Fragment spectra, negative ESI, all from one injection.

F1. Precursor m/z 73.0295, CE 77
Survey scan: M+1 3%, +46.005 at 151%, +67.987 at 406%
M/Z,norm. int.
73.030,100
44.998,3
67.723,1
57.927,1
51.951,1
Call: Composition C3H5O2-; not identified further. May be an in-source fragment. Eluted at 599 s.

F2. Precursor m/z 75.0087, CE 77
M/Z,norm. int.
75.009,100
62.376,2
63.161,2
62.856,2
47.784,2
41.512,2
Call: Composition C2H3O3-; not identified further. This scan alone may not settle the call. Eluted at 600 s.

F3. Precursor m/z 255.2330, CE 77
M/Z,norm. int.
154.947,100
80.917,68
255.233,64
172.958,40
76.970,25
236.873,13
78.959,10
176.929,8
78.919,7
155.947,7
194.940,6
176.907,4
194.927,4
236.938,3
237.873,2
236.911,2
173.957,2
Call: Composition C16H31O2-; not identified further. Much of the strong signal is not assigned to this ion. The spectrum may be mixed. Eluted at 600 s.

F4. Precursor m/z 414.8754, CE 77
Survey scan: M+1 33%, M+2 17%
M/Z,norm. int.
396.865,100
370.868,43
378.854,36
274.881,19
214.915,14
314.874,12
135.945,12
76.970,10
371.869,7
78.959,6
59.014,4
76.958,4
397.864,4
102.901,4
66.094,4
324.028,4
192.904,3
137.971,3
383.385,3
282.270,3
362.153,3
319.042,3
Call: Likely inorganic or metal-containing ion. Confidence 0.80. Eluted at 602 s.

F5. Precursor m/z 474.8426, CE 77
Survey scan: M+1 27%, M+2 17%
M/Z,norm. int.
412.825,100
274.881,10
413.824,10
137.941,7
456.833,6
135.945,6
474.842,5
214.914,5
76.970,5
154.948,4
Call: Likely inorganic or metal-containing ion. Confidence 0.80. Eluted at 602 s.

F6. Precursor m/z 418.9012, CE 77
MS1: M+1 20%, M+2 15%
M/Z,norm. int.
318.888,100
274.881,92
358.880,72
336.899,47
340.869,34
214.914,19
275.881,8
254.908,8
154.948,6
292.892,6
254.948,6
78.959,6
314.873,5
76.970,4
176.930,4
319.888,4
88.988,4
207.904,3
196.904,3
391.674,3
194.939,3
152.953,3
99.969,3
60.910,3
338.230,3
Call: Likely inorganic or metal-containing ion. Confidence 0.80. Eluted at 603 s.

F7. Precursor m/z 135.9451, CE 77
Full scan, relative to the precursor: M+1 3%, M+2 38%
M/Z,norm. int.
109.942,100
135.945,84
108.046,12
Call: Likely inorganic or metal-containing ion. This scan alone may not settle the call. Confidence 0.78. Eluted at 603 s.

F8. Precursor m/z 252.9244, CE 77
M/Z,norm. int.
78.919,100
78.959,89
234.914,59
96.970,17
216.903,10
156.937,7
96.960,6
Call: Likely inorganic or metal-containing ion. Confidence 0.80. The spectrum may be mixed. Eluted at 603 s.

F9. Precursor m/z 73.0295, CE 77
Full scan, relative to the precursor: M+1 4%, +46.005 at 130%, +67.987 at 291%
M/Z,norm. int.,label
73.030,100,precursor
44.998,1,CHO2- (C2H4 lost)
58.396,1,
Call: Composition C3H5O2-; not identified further. This scan alone may not settle the call. Confidence 0.98. Eluted at 604 s.
Structure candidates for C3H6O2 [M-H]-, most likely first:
  propionate, CCC(=O)O 0.09
  Hydroxyacetone, CC(=O)CO 0.04
  other 0.87

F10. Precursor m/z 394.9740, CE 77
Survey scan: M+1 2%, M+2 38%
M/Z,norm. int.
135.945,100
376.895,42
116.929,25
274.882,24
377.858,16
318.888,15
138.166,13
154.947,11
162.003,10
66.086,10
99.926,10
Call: Likely inorganic or metal-containing ion. Confidence 0.80. Eluted at 606 s.

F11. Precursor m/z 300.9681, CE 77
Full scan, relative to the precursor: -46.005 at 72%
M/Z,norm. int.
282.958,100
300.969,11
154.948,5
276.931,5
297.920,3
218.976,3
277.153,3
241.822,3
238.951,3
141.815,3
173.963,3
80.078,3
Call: Likely inorganic or metal-containing ion. This scan alone may not settle the call. Confidence 0.78. Eluted at 607 s.

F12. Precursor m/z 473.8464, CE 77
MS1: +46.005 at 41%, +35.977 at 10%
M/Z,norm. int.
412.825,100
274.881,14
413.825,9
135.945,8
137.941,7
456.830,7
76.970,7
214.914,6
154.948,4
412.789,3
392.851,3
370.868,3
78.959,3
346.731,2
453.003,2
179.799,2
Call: Likely inorganic or metal-containing ion. Confidence 0.80. Eluted at 608 s.

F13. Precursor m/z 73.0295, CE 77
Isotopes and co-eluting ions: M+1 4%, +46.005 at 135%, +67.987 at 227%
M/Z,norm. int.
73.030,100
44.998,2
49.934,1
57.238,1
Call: Composition C3H5O2-; not identified further. Eluted at 609 s.

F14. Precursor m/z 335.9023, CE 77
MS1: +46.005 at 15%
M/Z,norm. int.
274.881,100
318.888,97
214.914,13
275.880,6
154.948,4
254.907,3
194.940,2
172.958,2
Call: Likely inorganic or metal-containing ion. Confidence 0.80. Eluted at 610 s.

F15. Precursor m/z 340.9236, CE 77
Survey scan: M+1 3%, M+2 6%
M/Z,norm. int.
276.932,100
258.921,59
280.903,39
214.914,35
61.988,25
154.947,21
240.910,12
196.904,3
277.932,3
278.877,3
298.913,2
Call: Likely inorganic or metal-containing ion. Confidence 0.80. Eluted at 610 s.

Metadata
Source: Mus musculus
Mass spectrometer: Thermo orbitrap exploris 240
Sample: time: 24 h; treatment: 13C-labelled BCAA (Leu, Ile, Val) tracer; genotype: MBC knockout; material: differentiated brown adipocytes; Cell; chromatography: HILIC; ACQUITY UPLC BEH Amide (100 × 2.1mm, 1.7um)
Title: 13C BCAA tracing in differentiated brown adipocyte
